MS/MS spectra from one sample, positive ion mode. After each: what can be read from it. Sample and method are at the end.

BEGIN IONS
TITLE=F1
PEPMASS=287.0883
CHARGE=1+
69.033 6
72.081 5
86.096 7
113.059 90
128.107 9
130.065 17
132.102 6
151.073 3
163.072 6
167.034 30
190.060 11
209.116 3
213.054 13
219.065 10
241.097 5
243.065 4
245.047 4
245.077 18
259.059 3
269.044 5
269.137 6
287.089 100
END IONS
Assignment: Likely formula C14H16O5 ([M+Na]+, ion C14H16NaO5+). Eluted at 215 s.
Fragment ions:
287.089 precursor
245.077 C12H14NaO4+
219.065 C12H11O4+
213.054 C13H9O3+
190.060 C9H11NaO3+•
167.034 C8H7O4+
163.072 C8H12NaO2+
113.059 C6H9O2+
69.033 C4H5O+

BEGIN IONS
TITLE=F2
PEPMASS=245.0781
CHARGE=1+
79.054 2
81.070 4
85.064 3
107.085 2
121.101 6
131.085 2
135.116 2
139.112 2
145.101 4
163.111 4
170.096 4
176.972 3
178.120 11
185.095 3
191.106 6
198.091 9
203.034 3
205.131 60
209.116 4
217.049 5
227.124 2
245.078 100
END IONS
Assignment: Ion formula probably C12H14NaO4+. Eluted at 215 s.

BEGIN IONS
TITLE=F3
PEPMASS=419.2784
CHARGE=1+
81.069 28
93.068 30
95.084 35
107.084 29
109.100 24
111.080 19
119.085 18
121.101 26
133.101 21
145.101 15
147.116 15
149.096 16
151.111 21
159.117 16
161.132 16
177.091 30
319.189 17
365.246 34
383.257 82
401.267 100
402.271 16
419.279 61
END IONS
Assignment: Likely formula C25H38O5 ([M+H]+, ion C25H39O5+). Eluted at 216 s.
Fragment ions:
419.279 precursor
401.267 C25H37O4+
383.257 C25H35O3+
365.246 C25H33O2+
319.189 C19H27O4+
177.091 C11H13O2+
161.132 C12H17+
159.117 C12H15+
151.111 C10H15O+
149.096 C10H13O+
147.116 C11H15+
145.101 C11H13+
133.101 C10H13+
119.085 C9H11+
111.080 C7H11O+

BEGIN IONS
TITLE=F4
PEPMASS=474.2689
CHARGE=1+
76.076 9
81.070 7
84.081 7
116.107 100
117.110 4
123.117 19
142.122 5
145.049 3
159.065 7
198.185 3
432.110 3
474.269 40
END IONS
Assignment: Ion formula probably C23H40NO9+. Eluted at 217 s.
Fragment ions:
474.269 precursor
159.065 C7H11O4+
142.122 C8H16NO+
123.117 C9H15+
116.107 C6H14NO+
84.081 C5H10N+
81.070 C6H9+
76.076 C3H10NO+

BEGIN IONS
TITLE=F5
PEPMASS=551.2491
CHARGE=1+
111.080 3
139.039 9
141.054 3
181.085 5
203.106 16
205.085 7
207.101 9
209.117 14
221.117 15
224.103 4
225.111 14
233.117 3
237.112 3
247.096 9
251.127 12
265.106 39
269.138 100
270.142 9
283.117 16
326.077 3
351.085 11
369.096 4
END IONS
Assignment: Likely formula C28H38O11 ([M+H]+, ion C28H39O11+). Eluted at 218 s.
Fragment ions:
283.117 C14H19O6+
269.138 C14H21O5+
265.106 C14H17O5+
251.127 C14H19O4+
247.096 C14H15O4+
225.111 C12H17O4+
221.117 C13H17O3+
209.117 C12H17O3+
207.101 C12H15O3+
205.085 C12H13O3+
203.106 C13H15O2+
181.085 C10H13O3+
139.039 C7H7O3+

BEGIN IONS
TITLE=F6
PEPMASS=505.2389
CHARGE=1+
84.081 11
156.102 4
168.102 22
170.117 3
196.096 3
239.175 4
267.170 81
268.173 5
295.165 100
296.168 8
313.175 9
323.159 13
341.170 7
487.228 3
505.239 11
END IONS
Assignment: Low-mass fragments fit 84.081 C5H10N+. Ranked ion formulas (unconfirmed): C23H41N2O6S2+ (94% of fragment height). Eluted at 219 s.

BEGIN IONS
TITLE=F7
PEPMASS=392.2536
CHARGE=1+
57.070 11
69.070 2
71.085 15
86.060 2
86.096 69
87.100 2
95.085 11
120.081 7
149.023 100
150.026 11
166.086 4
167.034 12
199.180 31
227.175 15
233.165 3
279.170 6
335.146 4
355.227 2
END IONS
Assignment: [M+H]+ of C21H33N3O4; a weak lead is Leu-Leu-Phe, CC(C)CC(N)C(=O)NC(CC(C)C)C(=O)NC(Cc1ccccc1)C(=O)O or something close to it. Likely class: Polypeptides. Eluted at 219 s.
Chance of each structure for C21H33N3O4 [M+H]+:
0.23 Leu-Leu-Phe, CC(C)CC(N)C(=O)NC(CC(C)C)C(=O)NC(Cc1ccccc1)C(=O)O
0.10 Leu-Ile-Phe, CCC(C)C(NC(=O)C(N)CC(C)C)C(=O)NC(Cc1ccccc1)C(=O)O
0.06 Ile-Leu-Phe, CCC(C)C(N)C(=O)NC(CC(C)C)C(=O)NC(Cc1ccccc1)C(=O)O
0.06 Ile-Ile-Phe, CCC(C)C(N)C(=O)NC(C(=O)NC(Cc1ccccc1)C(=O)O)C(C)CC
0.55 something else
Fragment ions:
279.170 C15H23N2O3+
227.175 C12H23N2O2+
199.180 C11H23N2O+
167.034 C8H7O4+
149.023 C8H5O3+
120.081 C8H10N+
95.085 C7H11+
86.096 C5H12N+
71.085 C5H11+
57.070 C4H9+

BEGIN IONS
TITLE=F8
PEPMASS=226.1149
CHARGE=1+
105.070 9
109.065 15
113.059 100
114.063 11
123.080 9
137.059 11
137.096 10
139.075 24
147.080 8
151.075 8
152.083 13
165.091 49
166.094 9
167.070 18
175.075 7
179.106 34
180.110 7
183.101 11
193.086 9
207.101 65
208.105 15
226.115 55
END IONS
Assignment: Likely formula C12H16O4 ([M+H]+, ion C12H17O4+). What was isolated is the M+1 isotope of that ion. Eluted at 219 s.

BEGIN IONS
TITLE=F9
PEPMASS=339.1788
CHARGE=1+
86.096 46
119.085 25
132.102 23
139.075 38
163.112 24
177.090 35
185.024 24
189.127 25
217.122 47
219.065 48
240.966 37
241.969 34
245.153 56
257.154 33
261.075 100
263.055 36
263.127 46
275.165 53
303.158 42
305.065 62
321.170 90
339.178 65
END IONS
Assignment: Mass differences fit 2 H2O to 303.158. Low-mass fragments fit 163.112 C11H15O+, 139.075 C8H11O2+, 132.102 C6H14NO2+, 119.085 C9H11+, 86.096 C5H12N+. Often a marker: 86.096 (leucine or isoleucine immonium); isomers are possible. Eluted at 220 s.

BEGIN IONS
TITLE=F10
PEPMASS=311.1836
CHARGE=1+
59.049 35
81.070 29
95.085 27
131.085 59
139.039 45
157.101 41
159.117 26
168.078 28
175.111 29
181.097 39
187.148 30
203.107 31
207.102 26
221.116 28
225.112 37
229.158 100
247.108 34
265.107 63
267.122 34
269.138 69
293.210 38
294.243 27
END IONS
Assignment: Mass differences fit C3H6 to 269.138. Low-mass fragments fit 159.117 C12H15+, 157.101 C12H13+, 139.039 C7H7O3+, 131.085 C10H11+, 95.085 C7H11+, 81.070 C6H9+, 59.049 C3H7O+. Eluted at 220 s.

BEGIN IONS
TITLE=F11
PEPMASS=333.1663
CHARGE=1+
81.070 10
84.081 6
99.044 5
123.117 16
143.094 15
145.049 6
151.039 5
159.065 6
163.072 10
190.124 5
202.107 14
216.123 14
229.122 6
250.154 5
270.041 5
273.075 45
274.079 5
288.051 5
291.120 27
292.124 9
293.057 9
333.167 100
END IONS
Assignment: Mass differences fit C3H6 to 291.120. Low-mass fragments fit 159.065 C7H11O4+, 145.049 C6H9O4+, 123.117 C9H15+, 99.044 C5H7O2+, 84.081 C5H10N+, 81.070 C6H9+. Eluted at 220 s.

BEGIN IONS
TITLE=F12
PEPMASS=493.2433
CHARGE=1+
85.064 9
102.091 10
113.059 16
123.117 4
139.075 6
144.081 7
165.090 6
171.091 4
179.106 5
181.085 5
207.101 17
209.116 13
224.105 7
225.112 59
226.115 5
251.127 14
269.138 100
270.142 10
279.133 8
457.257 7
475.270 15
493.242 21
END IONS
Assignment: Ion formula probably C26H37O9+. Eluted at 220 s.
Fragment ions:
493.242 precursor
269.138 C14H21O5+
251.127 C14H19O4+
225.112 C12H17O4+
209.116 C12H17O3+
207.101 C12H15O3+
181.085 C10H13O3+
179.106 C11H15O2+
165.090 C10H13O2+
139.075 C8H11O2+
123.117 C9H15+
113.059 C6H9O2+
85.064 C5H9O+

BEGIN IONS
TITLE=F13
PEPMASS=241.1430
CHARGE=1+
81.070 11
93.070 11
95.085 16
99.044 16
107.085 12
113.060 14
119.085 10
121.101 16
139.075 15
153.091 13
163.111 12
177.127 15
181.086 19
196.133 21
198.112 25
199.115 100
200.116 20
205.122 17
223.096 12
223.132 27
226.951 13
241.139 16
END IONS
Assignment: Likely formula C13H20O4 ([M+H]+, ion C13H21O4+). Eluted at 221 s.
Fragment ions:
223.132 C13H19O3+
205.122 C13H17O2+
181.086 C10H13O3+
177.127 C12H17O+
163.111 C11H15O+
153.091 C9H13O2+
139.075 C8H11O2+
119.085 C9H11+
113.060 C6H9O2+
107.085 C8H11+
99.044 C5H7O2+
95.085 C7H11+
93.070 C7H9+
81.070 C6H9+

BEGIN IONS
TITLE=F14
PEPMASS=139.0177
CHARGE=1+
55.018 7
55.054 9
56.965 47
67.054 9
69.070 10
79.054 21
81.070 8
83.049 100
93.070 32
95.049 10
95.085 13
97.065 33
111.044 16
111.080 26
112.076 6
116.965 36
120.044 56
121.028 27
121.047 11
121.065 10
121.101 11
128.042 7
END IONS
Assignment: Low-mass fragments fit 55.054 C4H7+. Eluted at 221 s.

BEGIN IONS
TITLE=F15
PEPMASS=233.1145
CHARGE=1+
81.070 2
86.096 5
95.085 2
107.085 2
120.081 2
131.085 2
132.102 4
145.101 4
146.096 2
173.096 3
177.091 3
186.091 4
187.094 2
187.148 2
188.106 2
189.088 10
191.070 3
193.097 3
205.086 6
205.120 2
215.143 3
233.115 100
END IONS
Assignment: Mass differences fit CO to 205.120. Low-mass fragments fit 132.102 C6H14NO2+, 107.085 C8H11+, 95.085 C7H11+, 86.096 C5H12N+, 81.070 C6H9+. Often a marker: 86.096 (leucine or isoleucine immonium); isomers are possible. Eluted at 221 s.

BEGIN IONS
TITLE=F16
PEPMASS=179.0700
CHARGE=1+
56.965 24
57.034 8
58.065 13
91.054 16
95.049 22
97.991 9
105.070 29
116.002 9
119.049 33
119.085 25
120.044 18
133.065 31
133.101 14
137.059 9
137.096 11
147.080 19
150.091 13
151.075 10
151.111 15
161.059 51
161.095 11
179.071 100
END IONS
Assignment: Likely formula C10H10O3 ([M+H]+, ion C10H11O3+). Eluted at 221 s.
Fragment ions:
179.071 precursor
161.059 C10H9O2+
151.075 C9H11O2+
137.059 C8H9O2+
133.065 C9H9O+
119.049 C8H7O+
105.070 C8H9+
95.049 C6H7O+
91.054 C7H7+
57.034 C3H5O+

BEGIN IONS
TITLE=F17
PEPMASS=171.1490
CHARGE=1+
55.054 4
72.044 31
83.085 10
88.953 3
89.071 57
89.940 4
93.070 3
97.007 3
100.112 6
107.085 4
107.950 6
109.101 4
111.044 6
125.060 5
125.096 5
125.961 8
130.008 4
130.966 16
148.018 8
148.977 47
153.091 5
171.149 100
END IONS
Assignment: [M+H]+ of C9H18N2O; best candidate, uncertain: 3-Cyclohexyl-1,1-dimethylurea, CN(C)C(=O)NC1CCCCC1. Eluted at 222 s.
Chance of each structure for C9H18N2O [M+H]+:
0.57 3-Cyclohexyl-1,1-dimethylurea, CN(C)C(=O)NC1CCCCC1
0.43 something else
Fragment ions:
171.149 precursor
125.096 C8H13O+
109.101 C8H13+
107.085 C8H11+
100.112 C6H14N+
93.070 C7H9+
89.071 C3H9N2O+
83.085 C6H11+
72.044 C3H6NO+
55.054 C4H7+

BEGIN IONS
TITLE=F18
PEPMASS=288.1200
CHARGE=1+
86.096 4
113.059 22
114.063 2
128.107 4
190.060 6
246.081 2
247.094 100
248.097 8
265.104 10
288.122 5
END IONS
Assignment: Ion formula probably C14H19NNaO4+. Another ion of the same compound would help confirm this. Eluted at 222 s.
Fragment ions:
288.122 precursor
247.094 C12H16NaO4+
128.107 C7H14NO+
113.059 C6H9O2+

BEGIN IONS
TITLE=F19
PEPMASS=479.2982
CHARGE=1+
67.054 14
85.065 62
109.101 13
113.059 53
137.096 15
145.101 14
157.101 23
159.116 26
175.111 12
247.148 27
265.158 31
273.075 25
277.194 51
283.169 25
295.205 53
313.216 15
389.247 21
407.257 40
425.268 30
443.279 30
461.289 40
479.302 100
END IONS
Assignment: Likely formula C27H42O7 ([M+H]+, ion C27H43O7+). Likely class: Steroids and steroid derivatives. Eluted at 222 s.
Fragment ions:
479.302 precursor
461.289 C27H41O6+
443.279 C27H39O5+
425.268 C27H37O4+
407.257 C27H35O3+
389.247 C27H33O2+
313.216 C21H29O2+
247.148 C19H19+
175.111 C12H15O+
159.116 C12H15+
157.101 C12H13+
145.101 C11H13+
137.096 C9H13O+
113.059 C6H9O2+
109.101 C8H13+
85.065 C5H9O+
67.054 C5H7+

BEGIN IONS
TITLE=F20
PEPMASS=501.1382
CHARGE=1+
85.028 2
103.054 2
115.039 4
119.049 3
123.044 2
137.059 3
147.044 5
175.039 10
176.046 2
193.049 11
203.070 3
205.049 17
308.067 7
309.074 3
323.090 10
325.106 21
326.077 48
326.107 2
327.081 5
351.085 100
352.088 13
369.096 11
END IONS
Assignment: Likely formula C25H24O11 ([M+H]+, ion C25H25O11+). Eluted at 223 s.
Fragment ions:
369.096 C20H17O7+
351.085 C20H15O6+
326.077 C18H14O6+•
325.106 C19H17O5+
323.090 C19H15O5+
205.049 C11H9O4+
193.049 C10H9O4+
175.039 C10H7O3+
147.044 C9H7O2+
115.039 C5H7O3+

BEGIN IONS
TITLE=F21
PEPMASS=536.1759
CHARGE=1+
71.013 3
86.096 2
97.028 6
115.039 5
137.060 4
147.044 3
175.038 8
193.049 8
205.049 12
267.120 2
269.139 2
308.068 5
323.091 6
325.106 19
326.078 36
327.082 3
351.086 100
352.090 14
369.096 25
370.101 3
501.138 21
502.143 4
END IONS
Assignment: Likely formula C25H26O12 ([M+NH4]+, ion C25H30NO12+). Eluted at 224 s.

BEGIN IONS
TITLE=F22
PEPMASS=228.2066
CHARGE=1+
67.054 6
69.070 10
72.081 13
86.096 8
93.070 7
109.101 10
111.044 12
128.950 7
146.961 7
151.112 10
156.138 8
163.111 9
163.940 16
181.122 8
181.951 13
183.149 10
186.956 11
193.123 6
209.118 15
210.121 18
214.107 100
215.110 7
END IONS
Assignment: The ion is C12H26N3O+. A better scan would help confirm this. Some main peaks are unassigned, so the spectrum may be mixed. Eluted at 224 s.

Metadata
Species: Alternaria
Instrument: Q Exactive
Material: fungal culture extract
Time: 3 weeks
Extract: ethyl acetate
Method: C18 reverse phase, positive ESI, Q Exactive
Project: Chemical and Genetic Fungal Diversity
Tags: LCMS, ALTERNARIA
MassIVE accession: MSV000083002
